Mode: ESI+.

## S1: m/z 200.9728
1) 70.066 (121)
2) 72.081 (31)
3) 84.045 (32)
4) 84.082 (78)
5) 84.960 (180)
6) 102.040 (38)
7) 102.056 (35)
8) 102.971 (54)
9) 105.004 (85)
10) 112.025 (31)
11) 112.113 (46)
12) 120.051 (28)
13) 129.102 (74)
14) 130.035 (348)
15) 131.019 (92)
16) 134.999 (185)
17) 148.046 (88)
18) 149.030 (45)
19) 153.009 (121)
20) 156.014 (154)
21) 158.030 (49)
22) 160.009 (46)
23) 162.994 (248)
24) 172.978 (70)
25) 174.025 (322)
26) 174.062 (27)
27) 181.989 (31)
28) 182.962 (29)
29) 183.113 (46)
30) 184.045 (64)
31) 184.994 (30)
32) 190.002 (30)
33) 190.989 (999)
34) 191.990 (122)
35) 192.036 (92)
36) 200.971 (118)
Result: Reads as calcium adduct ion (CaC8H3NO3+). This scan alone may not settle the call. RT 0.2 min.

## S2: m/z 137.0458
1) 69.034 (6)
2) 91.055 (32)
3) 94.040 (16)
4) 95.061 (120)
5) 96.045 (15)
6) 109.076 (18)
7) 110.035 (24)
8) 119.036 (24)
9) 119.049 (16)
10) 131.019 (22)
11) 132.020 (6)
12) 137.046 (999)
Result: Composition C5H5N4O+; not identified further. RT 0.3 min.

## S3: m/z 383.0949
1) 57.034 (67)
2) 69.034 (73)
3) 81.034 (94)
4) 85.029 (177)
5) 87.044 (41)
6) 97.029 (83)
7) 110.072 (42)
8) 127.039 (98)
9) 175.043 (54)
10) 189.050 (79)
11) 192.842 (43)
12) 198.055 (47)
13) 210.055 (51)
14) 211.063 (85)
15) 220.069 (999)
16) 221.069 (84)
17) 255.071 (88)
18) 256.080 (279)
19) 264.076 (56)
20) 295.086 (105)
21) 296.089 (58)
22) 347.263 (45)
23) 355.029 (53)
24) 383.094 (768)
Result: Tentative composition C15H20NaO10+. Another ion of the same compound would help confirm this. RT 0.3 min.

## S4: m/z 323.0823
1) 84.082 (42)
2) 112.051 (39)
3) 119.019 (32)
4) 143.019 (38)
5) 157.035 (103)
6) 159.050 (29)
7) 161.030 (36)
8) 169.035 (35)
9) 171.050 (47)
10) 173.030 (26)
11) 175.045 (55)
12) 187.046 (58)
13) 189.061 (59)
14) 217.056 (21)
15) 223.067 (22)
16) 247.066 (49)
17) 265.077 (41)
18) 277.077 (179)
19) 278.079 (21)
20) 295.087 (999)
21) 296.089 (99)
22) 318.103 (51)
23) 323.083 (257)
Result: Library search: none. Formula candidates: C16H16N2NaO2S+ (62% of fragment height). Neutral losses: CO to 295.087, CH2O2 to 277.077. RT 0.3 min.

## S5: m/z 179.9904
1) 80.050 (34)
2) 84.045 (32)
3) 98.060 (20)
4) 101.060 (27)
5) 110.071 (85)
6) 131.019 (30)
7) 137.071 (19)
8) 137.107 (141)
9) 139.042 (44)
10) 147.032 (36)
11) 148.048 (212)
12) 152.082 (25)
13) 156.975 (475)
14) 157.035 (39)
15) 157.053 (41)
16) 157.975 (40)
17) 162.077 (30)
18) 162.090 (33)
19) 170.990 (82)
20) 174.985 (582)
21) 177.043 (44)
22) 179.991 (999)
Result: Likely inorganic or metal-containing ion. This scan alone may not settle the call. RT 0.3 min.

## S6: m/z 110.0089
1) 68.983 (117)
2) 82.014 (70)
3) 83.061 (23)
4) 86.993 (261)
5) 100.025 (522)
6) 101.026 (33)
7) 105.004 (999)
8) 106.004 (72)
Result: Reads as magnesium adduct ion (MgC3H4NO2+). RT 0.3 min.

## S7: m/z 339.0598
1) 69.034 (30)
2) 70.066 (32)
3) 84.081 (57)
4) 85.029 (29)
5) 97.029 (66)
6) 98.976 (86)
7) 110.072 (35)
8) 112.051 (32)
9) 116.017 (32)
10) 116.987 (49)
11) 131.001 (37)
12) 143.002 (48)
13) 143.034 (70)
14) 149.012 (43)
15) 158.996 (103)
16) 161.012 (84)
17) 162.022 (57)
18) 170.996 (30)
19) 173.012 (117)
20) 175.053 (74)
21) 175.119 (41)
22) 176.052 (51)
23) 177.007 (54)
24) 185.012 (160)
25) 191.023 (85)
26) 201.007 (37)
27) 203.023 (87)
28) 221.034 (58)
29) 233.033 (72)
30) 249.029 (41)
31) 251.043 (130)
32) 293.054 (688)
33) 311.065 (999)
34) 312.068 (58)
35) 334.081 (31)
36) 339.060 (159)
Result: Likely metal adduct ion. RT 0.3 min.

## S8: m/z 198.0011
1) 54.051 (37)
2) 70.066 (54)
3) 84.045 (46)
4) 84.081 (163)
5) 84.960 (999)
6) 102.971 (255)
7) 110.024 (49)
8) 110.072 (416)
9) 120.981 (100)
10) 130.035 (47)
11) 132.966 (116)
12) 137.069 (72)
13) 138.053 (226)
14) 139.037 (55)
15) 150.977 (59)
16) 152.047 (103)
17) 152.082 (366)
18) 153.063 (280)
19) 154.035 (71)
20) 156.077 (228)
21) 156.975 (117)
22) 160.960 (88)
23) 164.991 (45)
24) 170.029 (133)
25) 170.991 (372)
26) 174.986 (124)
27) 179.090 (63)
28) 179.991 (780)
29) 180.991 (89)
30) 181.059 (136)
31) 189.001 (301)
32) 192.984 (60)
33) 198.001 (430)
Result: Likely inorganic or metal-containing ion. This scan alone may not settle the call. RT 0.2 min.

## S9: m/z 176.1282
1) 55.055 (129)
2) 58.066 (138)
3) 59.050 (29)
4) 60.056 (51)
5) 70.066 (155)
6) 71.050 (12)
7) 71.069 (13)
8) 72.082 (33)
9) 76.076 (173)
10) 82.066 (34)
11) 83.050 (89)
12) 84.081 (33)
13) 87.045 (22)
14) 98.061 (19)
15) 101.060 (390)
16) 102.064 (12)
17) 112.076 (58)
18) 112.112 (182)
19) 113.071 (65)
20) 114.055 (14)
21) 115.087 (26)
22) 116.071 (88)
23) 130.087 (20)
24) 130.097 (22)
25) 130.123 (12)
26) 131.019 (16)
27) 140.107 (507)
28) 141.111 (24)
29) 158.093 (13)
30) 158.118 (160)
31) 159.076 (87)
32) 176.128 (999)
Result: [M+H]+ of C8H17NO3; best candidate, uncertain: 5-(2-hydroxypropylamino)pentanoic acid, CC(O)CNCCCCC(=O)O. RT 0.3 min.
Structure candidates for C8H17NO3 [M+H]+, most likely first: 5-(2-hydroxypropylamino)pentanoic acid, CC(O)CNCCCCC(=O)O (62%); 5-(3-hydroxypropylamino)pentanoic acid, O=C(O)CCCCNCCCO (9%); other (29%)
Annotated peaks: 55.055 = C4H7+ (C4H11NO3 lost); 58.066 = C3H8N+ (C5H10O3 lost); 59.050 = C3H7O+ (C5H11NO2 lost); 70.066 = C4H8N+ (C4H10O3 lost); 72.082 = C4H10N+ (C4H8O3 lost); 76.076 = C3H10NO+ (C5H8O2 lost); 82.066 = C5H8N+ (C3H10O3 lost); 83.050 = C5H7O+ (C3H11NO2 lost); 84.081 = C5H10N+ (C3H8O3 lost); 87.045 = C4H7O2+ (C4H11NO lost); 101.060 = C5H9O2+ (C3H9NO lost); 112.076 = C6H10NO+ (C2H8O2 lost); 112.112 = C7H14N+ (CH2O2 + H2O lost); 116.071 = C5H10NO2+ (C3H8O lost); 140.107 = C8H14NO+ (2 H2O lost); 158.118 = C8H16NO2+ (H2O lost); 176.128 = precursor

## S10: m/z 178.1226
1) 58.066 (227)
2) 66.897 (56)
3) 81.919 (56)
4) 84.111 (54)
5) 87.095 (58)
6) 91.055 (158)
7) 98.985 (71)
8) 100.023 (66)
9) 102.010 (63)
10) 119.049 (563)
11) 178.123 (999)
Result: Likely formula C11H15NO ([M+H]+, ion C11H16NO+). This scan alone may not settle the call. RT 0.1 min.
Structure candidates for C11H16NO [M]+, most likely first: trimethyl(phenacyl)azanium, C[N+](C)(C)CC(=O)c1ccccc1 (7%); [(E)-2-(4-hydroxyphenyl)ethenyl]-trimethylazanium, C[N+](C)(C)C=Cc1ccc(O)cc1 (3%); other (90%)
Annotated peaks: 58.066 = C3H8N+ (C8H8O lost); 91.055 = C7H7+ (C4H9NO lost); 119.049 = C8H7O+ (C3H9N lost); 178.123 = precursor

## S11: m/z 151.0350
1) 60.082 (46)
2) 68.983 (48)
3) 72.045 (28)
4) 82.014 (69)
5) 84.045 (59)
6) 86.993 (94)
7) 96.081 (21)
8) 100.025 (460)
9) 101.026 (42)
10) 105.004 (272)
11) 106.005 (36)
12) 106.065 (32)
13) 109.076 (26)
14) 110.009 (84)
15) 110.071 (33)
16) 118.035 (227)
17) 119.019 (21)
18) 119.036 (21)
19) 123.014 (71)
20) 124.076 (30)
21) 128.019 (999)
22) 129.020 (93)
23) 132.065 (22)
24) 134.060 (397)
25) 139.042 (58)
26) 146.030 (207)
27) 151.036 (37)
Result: Reads as magnesium adduct ion (MgC5H7N2O2+). RT 0.3 min.

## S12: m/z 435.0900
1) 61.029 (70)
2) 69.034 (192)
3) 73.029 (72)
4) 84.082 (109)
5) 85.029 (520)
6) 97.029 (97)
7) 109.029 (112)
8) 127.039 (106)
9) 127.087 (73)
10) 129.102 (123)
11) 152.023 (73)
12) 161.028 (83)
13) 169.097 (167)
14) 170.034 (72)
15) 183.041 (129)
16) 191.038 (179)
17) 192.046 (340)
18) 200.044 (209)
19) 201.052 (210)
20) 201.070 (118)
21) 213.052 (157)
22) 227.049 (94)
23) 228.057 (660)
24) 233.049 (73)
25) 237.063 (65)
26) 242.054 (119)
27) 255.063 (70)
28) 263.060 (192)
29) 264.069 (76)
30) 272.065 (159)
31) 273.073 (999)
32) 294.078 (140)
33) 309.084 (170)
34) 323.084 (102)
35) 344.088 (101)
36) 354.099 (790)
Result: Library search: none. No formula scored well. Low-mass fragments fit 129.102 C6H13N2O+, 127.087 C6H11N2O+, 127.039 C6H7O3+, 109.029 C6H5O2+, 97.029 C5H5O2+, 85.029 C4H5O2+. RT 0.3 min.

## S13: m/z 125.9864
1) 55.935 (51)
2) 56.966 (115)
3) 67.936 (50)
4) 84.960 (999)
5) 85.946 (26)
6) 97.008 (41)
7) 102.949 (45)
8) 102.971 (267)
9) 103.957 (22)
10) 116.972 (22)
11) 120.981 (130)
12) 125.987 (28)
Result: Reads as calcium adduct ion (CaC3H4NO2+). RT 0.1 min.

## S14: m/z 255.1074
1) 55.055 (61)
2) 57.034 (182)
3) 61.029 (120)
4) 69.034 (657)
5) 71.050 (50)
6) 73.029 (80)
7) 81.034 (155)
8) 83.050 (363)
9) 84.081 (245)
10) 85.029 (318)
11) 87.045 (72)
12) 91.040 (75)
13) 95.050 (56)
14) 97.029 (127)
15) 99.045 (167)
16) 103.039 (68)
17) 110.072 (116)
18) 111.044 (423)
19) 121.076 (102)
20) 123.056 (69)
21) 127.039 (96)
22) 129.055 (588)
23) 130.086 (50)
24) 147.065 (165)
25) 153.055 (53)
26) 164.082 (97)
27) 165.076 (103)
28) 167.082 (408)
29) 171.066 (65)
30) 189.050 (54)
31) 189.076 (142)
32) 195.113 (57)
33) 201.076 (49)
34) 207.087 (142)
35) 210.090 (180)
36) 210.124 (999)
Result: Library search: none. No formula scored well. Low-mass fragments fit 167.082 C8H11N2O2+, 123.056 C6H7N2O+, 121.076 C7H9N2+, 110.072 C5H8N3+, 103.039 C4H7O3+, 97.029 C5H5O2+, 95.050 C6H7O+, 91.040 C3H7O3+, 87.045 C4H7O2+, 85.029 C4H5O2+, 84.081 C5H10N+, 83.050 C5H7O+, 81.034 C5H5O+, 73.029 C3H5O2+, 69.034 C4H5O+. RT 0.3 min.

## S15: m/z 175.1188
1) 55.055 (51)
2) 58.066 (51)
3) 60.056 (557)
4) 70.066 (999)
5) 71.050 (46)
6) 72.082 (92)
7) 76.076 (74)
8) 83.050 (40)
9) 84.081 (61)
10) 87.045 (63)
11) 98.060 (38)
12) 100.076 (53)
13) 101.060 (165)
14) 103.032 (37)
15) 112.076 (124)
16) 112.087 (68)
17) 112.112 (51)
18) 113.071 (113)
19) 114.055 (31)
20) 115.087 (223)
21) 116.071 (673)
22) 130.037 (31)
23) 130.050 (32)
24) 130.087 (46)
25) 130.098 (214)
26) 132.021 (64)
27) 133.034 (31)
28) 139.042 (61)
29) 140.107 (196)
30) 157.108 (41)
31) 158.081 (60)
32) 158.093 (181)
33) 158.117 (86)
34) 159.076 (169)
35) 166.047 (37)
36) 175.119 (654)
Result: Tentatively Arginine, NC(N)=NCCCC(N)C(=O)O or a related isomer (C6H14N4O2, [M+H]+). RT 0.3 min.
Structure candidates for C6H14N4O2 [M+H]+, most likely first: Arginine, NC(N)=NCCCC(N)C(=O)O (45%); other (55%)
Annotated peaks: 55.055 = C4H7+ (C2H8N4O2 lost); 58.066 = C3H8N+ (C3H7N3O2 lost); 70.066 = C4H8N+ (C2H7N3O2 lost); 71.050 = C4H7O+ (C2H8N4O lost); 72.082 = C4H10N+ (C2H5N3O2 lost); 76.076 = C3H10NO+ (C3H5N3O lost); 84.081 = C5H10N+ (CH5N3O2 lost); 87.045 = C4H7O2+ (C2H8N4 lost); 100.076 = C5H10NO+ (CH5N3O lost); 112.087 = C5H10N3+ (CH5NO2 lost); 113.071 = C5H9N2O+ (CH6N2O lost); 115.087 = C5H11N2O+ (CH4N2O lost); 116.071 = C5H10NO2+ (CH5N3 lost); 130.098 = C5H12N3O+ (CH3NO lost); 157.108 = C6H13N4O+ (H2O lost); 158.093 = C6H12N3O2+ (NH3 lost); 175.119 = precursor

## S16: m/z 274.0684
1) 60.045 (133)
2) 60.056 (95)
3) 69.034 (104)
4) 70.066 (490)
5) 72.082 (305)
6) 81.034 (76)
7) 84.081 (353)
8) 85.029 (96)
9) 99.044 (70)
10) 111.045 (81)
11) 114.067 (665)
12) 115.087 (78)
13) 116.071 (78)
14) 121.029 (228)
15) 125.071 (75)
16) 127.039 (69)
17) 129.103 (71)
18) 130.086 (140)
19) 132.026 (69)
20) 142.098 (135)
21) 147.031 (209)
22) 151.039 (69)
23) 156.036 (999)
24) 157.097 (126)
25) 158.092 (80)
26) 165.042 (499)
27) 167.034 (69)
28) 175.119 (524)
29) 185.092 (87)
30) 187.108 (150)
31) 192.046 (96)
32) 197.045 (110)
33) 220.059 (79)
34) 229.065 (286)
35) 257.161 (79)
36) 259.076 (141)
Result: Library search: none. No formula scored well. Low-mass fragments fit 158.092 C6H12N3O2+, 157.097 C7H13N2O2+, 142.098 C6H12N3O+, 130.086 C6H12NO2+, 127.039 C6H7O3+, 125.071 C6H9N2O+, 116.071 C5H10NO2+, 115.087 C5H11N2O+, 114.067 C4H8N3O+, 111.045 C6H7O2+, 99.044 C5H7O2+, 85.029 C4H5O2+, 84.081 C5H10N+, 81.034 C5H5O+, 72.082 C4H10N+, 69.034 C4H5O+. RT 0.3 min.

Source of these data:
Species: Rattus norvegicus
Mass spectrometer: Q Exactive
Preparation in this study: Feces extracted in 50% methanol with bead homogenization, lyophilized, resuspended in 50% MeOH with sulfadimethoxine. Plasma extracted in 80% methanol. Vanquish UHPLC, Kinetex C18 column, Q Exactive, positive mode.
Extract: methanol-water methanol-water (1:1)
Treatment: prebiotic diet (GOS and polydextrose)
Material: feces
Latitude and longitude as deposited: 42.06 N, 87.67 W
Strain: Sprague Dawley
Time: time point 2
Method: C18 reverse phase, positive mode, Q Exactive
Project: ONR Primary - Stool and Plasma
Tags: ONR, GNPS, Metabolomics, Rat, Feces, Blood
